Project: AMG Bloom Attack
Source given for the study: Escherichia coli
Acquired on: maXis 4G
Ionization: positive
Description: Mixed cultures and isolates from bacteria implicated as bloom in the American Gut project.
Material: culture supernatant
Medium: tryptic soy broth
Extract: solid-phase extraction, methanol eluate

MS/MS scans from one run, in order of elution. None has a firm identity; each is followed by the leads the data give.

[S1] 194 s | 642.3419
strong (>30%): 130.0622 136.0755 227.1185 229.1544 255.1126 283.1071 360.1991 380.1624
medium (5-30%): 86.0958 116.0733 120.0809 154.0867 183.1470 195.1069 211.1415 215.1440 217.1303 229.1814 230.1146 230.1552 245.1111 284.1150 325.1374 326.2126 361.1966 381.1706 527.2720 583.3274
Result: Ion formula probably C32H46N7O7+. The selected precursor is its M+2 isotope peak. Estimated probability 0.65.

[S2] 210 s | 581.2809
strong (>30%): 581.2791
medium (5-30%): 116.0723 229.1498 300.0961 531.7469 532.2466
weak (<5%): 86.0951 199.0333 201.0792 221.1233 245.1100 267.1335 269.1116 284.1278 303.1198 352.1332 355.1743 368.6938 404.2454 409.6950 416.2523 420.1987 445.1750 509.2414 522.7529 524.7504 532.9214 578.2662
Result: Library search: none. Formula: undetermined. Fragments with one fitting formula: 86.0951 C5H12N+.

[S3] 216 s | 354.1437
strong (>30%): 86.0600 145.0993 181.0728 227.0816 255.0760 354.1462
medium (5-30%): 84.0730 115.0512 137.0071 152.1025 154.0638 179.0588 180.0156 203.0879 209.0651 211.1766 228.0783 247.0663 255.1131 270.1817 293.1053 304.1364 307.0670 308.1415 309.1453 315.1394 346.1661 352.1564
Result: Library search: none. Candidate ion formulas, none certain: C19H20N3O4+ (73% of fragment height). Top candidate: [M+H]+ of C19H19N3O4. If C19H20N3O4+: peaks explained: 255.1131 C15H15N2O2+, 255.0760 C14H11N2O3+, 228.0783 C17H10N+, 227.0816 C13H11N2O2+, 179.0588 C12H7N2+, 154.0638 C11H8N+, 145.0993 C11H13+, 86.0600 C4H8NO+.
